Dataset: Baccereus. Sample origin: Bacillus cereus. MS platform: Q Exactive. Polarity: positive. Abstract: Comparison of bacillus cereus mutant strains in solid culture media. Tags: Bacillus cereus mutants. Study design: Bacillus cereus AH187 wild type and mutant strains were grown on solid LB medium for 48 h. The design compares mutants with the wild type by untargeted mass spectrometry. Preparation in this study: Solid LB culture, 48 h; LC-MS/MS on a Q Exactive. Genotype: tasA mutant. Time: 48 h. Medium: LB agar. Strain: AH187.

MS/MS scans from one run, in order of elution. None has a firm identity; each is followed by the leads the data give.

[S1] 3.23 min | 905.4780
740.398	35
735.371	195	C38H51N6O9+
570.292	62
542.302	21
491.250	388
473.239	23
471.224	61
387.238	26
374.172	25
326.171	342	C15H24N3O5+
298.178	44	C15H20N7+
268.165	59	C13H22N3O3+
265.155	96	C14H21N2O3+
245.128	202	C14H17N2O2+
229.118	27
227.103	999	C10H15N2O4+
217.134	414	C13H17N2O+
201.123	56	C9H17N2O3+
199.108	471	C9H15N2O3+
183.113	32
171.113	44	C8H15N2O2+
169.097	38
166.086	102	C9H12NO2+
143.118	31
141.102	31
120.081	111	C8H10N+
115.087	22
Annotation: [M+H]+ of C46H64N8O11; a weak lead is CC(NC(=O)C(N)C(C)C)C(=O)N1CCCC1C(=O)NC(Cc1ccccc1)C(=O)N1CCCC1C(=O)NC(CCC(=O)O)C(=O)NC(C(=O)NC(Cc1ccccc1)C(=O)O)C(C)C or something close to it. Class: Carboxylic acids and derivatives.
Structure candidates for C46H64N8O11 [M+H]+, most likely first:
- CC(NC(=O)C(N)C(C)C)C(=O)N1CCCC1C(=O)NC(Cc1ccccc1)C(=O)N1CCCC1C(=O)NC(CCC(=O)O)C(=O)NC(C(=O)NC(Cc1ccccc1)C(=O)O)C(C)C 0.24
- not listed 0.76

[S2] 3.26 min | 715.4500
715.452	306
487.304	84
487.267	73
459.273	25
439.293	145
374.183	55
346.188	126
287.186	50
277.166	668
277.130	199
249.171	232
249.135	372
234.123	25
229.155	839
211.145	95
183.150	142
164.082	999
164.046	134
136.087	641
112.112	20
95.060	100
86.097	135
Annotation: Low-mass fragments fit 136.087 C7H10N3+, 95.060 C5H7N2+, 86.097 C5H12N+. Ranked ion formulas (unconfirmed): C35H63N4O11+ 0.13. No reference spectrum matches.

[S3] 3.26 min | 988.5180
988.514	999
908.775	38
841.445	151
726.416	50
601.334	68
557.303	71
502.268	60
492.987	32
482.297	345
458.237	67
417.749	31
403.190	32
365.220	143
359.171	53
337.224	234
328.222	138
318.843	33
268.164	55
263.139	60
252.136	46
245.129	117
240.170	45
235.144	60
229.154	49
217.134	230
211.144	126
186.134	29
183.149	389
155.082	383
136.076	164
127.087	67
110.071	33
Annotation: Low-mass fragments fit 155.082 C7H11N2O2+, 136.076 C8H10NO+, 127.087 C6H11N2O+, 110.071 C5H8N3+. Possible markers: 136.076 (tyrosine immonium). No formula scored well. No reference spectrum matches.

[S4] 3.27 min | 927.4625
927.460	999	C46H64N8NaO11+ (precursor)
780.388	252
734.391	77
681.328	191
635.316	243
552.285	58
537.791	52
511.223	55
502.743	53
409.222	239
360.192	58
261.153	49	C8H22N4NaO4+
204.128	47
203.249	47
84.898	43
Annotation: Likely formula C46H64N8O11 ([M+Na]+, ion C46H64N8NaO11+). Class: Carboxylic acids and derivatives. This ion alone may not settle the call.

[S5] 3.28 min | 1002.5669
790.416	33
627.349	187
408.191	31
399.205	24
383.229	664
371.208	21
358.215	30
337.224	31
315.239	20
286.176	258	C13H24N3O4+
270.145	41	C12H20N3O4+
261.124	72	C14H17N2O3+
252.135	32
245.129	197	C14H17N2O2+
233.130	73	C13H17N2O2+
229.155	999	C11H21N2O3+
217.134	251	C13H17N2O+
213.160	142	C11H21N2O2+
211.145	61	C11H19N2O2+
185.166	152	C10H21N2O+
183.150	113	C10H19N2O+
155.082	375	C7H11N2O2+
136.076	235	C8H10NO+
127.087	133	C6H11N2O+
120.081	133	C8H10N+
86.097	168	C5H12N+
Annotation: Likely formula C52H75N9O11 ([M+H]+, ion C52H76N9O11+).

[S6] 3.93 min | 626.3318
398.181	295	C20H24N5O4+
326.208	195	C16H28N3O4+
301.130	636
273.135	999	C14H17N4O2+
229.155	91	C11H21N2O3+
211.144	909	C11H19N2O2+
206.056	494	C9H8N3O3+
205.073	38
183.149	923	C10H19N2O+
116.071	328	C5H10NO2+
86.097	74	C5H12N+
Annotation: Likely formula C31H43N7O7 ([M+H]+, ion C31H44N7O7+).

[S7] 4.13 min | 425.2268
425.226	999	C19H34N2NaO7+ (precursor)
354.189	542	C16H29NNaO6+ (C3H5NO lost)
240.121	211	C10H19NNaO4+
141.052	12
119.896	12
Annotation: Likely formula C19H34N2O7 ([M+Na]+, ion C19H34N2NaO7+). Class: Peptidomimetics.
Structure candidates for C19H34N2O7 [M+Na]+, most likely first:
- CC(C)CC(OC(=O)C(NC(=O)C(O)C(C)C)C(C)C)C(=O)NC(C)C(=O)O 0.35
- not listed 0.65

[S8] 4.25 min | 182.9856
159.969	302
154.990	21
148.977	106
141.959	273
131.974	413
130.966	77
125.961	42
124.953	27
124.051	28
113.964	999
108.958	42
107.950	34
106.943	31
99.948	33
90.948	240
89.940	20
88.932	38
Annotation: Likely inorganic or metal-containing ion.

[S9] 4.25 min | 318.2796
318.279	999	C21H36NO+ (precursor)
277.141	26
275.829	14
258.059	11
226.217	281	C14H28NO+ (C7H8 lost)
183.174	18	C12H23O+
170.027	13
129.139	10
113.096	15
104.117	10
99.080	19	C6H11O+
91.054	416	C7H7+
90.029	9
89.113	9
Annotation: Likely formula C21H36NO ([M]+, ion C21H36NO+).
Structure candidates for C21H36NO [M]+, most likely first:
- CCCCCCC(=O)CCCCC[N+](C)(C)Cc1ccccc1 (in silico) 0.18
- not listed 0.82

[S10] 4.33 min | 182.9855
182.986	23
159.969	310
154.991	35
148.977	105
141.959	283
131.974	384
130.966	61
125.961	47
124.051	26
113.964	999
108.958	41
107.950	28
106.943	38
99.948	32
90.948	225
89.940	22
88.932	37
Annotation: Likely inorganic or metal-containing ion.

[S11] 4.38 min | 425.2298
425.227	65	C19H38O8P+ (precursor)
407.219	80	C19H36O7P+ (H2O lost)
284.259	130
284.230	35
271.227	999	C16H31O3+
155.010	476	C3H8O5P+
137.000	40
123.117	87	C9H15+
109.101	108	C8H13+
98.984	155	H4O4P+
97.101	124	C7H13+
95.086	118	C7H11+
83.086	90	C6H11+
81.070	81	C6H9+
Annotation: Tentative composition C19H38O8P+. Class: Glycerophospholipids.

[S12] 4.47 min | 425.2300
407.221	96	C19H36O7P+ (H2O lost)
271.227	999	C16H31O3+
155.010	527	C3H8O5P+
136.999	24
123.117	93	C9H15+
109.101	159	C8H13+
98.984	143	H4O4P+
97.101	145	C7H13+
95.086	161	C7H11+
85.101	66	C6H13+
83.086	76	C6H11+
81.070	92	C6H9+
Annotation: Tentative composition C19H38O8P+. Class: Glycerophospholipids.

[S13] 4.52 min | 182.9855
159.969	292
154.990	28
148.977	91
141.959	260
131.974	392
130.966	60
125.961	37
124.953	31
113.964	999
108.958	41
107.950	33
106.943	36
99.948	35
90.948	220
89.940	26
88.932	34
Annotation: Likely inorganic or metal-containing ion.

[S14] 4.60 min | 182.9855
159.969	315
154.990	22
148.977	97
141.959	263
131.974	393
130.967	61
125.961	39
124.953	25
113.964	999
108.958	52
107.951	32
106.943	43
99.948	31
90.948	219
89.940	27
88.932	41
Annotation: Reads as iron adduct ion (FeC5H7N2O2+).

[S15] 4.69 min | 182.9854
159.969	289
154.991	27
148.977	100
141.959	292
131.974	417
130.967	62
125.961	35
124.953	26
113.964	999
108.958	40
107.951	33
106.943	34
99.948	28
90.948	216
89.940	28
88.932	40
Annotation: Likely inorganic or metal-containing ion.

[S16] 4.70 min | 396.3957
396.395	460	C24H50N3O+ (precursor)
379.369	292	C24H47N2O+ (NH3 lost)
325.321	70	C20H41N2O+ (C4H9N lost)
308.295	999	C20H38NO+ (C4H12N2 lost)
Annotation: Likely formula C24H49N3O ([M+H]+, ion C24H50N3O+). Class: Carboximidic acids and derivatives.
